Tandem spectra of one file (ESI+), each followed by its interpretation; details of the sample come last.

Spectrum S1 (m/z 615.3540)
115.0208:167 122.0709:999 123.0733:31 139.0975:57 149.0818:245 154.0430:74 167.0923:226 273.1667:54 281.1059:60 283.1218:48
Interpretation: Small ions: 167.0923 C7H11N4O+, 149.0818 C7H9N4+, 139.0975 C6H11N4+, 122.0709 C6H8N3+. RT 12.3 min.

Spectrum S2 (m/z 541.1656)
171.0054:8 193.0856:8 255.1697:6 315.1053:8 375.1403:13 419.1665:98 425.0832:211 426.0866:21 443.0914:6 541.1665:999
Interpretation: Likely formula C26H30O11 ([M+Na]+, ion C26H30NaO11+). A better scan would help confirm this. Estimated probability 0.88. RT 13.3 min.
Annotated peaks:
  m/z 541.1665 precursor
  m/z 425.0832 C20H18NaO9+
  m/z 375.1403 C18H24NaO7+

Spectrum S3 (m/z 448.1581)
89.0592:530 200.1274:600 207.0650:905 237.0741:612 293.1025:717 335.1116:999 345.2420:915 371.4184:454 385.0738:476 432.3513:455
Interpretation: Best ion formula, uncertain: C22H26NO9+. RT 13.5 min.

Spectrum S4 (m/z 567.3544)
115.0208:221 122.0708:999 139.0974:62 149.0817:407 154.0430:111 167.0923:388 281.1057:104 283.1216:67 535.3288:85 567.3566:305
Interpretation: Best ion formula, uncertain: C29H51N4O5S+. Estimated probability 0.54. RT 12.1 min.
Annotated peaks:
  m/z 567.3566 precursor
  m/z 535.3288 C28H47N4O4S+ (loss of CH4O)
  m/z 167.0923 C7H11N4O+
  m/z 154.0430 C6H8N3S+
  m/z 149.0817 C7H9N4+
  m/z 139.0974 C6H11N4+
  m/z 122.0708 C6H8N3+
  m/z 115.0208 C5H7OS+

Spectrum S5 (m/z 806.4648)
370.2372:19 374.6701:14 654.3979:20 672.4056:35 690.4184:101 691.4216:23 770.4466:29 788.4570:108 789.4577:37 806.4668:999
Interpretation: Losses from the precursor: H2O to 788.4570, 2 H2O to 770.4466. RT 12.0 min.

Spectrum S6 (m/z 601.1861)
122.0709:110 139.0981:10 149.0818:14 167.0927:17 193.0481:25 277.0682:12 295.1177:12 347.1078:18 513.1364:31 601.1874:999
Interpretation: Best ion formula, uncertain: C28H34NaO13+. The call may need more than this one scan. RT 11.6 min.

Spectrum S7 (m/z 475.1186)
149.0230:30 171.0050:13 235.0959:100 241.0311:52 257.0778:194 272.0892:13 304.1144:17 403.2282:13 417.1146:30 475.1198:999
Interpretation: Likely formula C21H24O11 ([M+Na]+, ion C21H24NaO11+). Estimated probability 0.79. RT 11.9 min.
Annotated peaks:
  m/z 475.1198 precursor
  m/z 417.1146 C19H22NaO9+ (loss of C2H2O2)
  m/z 257.0778 C13H14NaO4+
  m/z 241.0311 C8H10NaO7+
  m/z 235.0959 C13H15O4+
  m/z 149.0230 C8H5O3+

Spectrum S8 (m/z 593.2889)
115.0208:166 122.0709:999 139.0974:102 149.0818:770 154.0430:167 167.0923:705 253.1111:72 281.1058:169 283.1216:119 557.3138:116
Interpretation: Losses from the precursor: HCl to 557.3138. Small ions: 167.0923 C7H11N4O+, 149.0818 C7H9N4+, 139.0974 C6H11N4+, 122.0709 C6H8N3+. RT 12.2 min.

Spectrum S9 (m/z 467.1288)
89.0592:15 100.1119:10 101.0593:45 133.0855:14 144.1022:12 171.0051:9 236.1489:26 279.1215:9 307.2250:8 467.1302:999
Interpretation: Likely formula C23H24O9 ([M+Na]+, ion C23H24NaO9+). Another ion of the same compound would help confirm this. Estimated probability 0.81. RT 14.2 min.
Annotated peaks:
  m/z 467.1302 precursor
  m/z 279.1215 C15H19O5+
  m/z 133.0855 C6H13O3+
  m/z 101.0593 C5H9O2+
  m/z 89.0592 C4H9O2+

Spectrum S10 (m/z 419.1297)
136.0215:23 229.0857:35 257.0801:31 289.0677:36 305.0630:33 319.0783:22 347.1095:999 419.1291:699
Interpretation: Likely formula C19H24O9 ([M+Na]+, ion C19H24NaO9+). Another ion of the same compound would help confirm this. Estimated probability 0.87. RT 12.5 min.
Annotated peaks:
  m/z 419.1291 precursor
  m/z 347.1095 C16H20NaO7+ (loss of C3H4O2)

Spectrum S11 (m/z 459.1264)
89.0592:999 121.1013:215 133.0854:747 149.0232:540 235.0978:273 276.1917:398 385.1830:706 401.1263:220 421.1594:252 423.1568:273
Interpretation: Best ion formula, uncertain: C23H23O10+. RT 14.6 min.

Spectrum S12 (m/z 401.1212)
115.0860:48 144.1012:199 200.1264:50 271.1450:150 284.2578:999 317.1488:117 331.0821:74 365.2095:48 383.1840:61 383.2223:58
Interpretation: Best ion formula, uncertain: C21H21O8+. May be an in-source fragment. RT 14.5 min.

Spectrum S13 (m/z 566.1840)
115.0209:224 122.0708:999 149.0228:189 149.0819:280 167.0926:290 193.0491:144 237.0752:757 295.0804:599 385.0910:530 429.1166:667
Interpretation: Likely formula C26H28O13 ([M+NH4]+, ion C26H32NO13+). Estimated probability 0.93. RT 11.5 min.
Annotated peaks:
  m/z 429.1166 C22H21O9+
  m/z 385.0910 C20H17O8+
  m/z 295.0804 C14H15O7+
  m/z 237.0752 C12H13O5+
  m/z 193.0491 C10H9O4+
  m/z 149.0228 C8H5O3+

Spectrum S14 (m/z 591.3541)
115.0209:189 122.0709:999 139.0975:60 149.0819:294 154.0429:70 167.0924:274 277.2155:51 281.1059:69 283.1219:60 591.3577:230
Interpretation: Small ions: 167.0924 C7H11N4O+, 149.0819 C7H9N4+, 139.0975 C6H11N4+, 122.0709 C6H8N3+. RT 12.1 min.

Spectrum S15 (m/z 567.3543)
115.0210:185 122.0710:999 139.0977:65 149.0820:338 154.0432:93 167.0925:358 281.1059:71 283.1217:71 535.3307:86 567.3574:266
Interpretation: Best ion formula, uncertain: C29H51N4O5S+. Estimated probability 0.54. RT 13.0 min.
Annotated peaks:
  m/z 567.3574 precursor
  m/z 535.3307 C28H47N4O4S+ (loss of CH4O)
  m/z 167.0925 C7H11N4O+
  m/z 154.0432 C6H8N3S+
  m/z 149.0820 C7H9N4+
  m/z 139.0977 C6H11N4+
  m/z 122.0710 C6H8N3+
  m/z 115.0210 C5H7OS+

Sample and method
Source given for the study: environmental samples
Mass spectrometer: LTQ Orbitrap Elite
Run details: extract: solid phase extraction, PPL 200 mg; material: bulk seawater dissolved organic matter
Project: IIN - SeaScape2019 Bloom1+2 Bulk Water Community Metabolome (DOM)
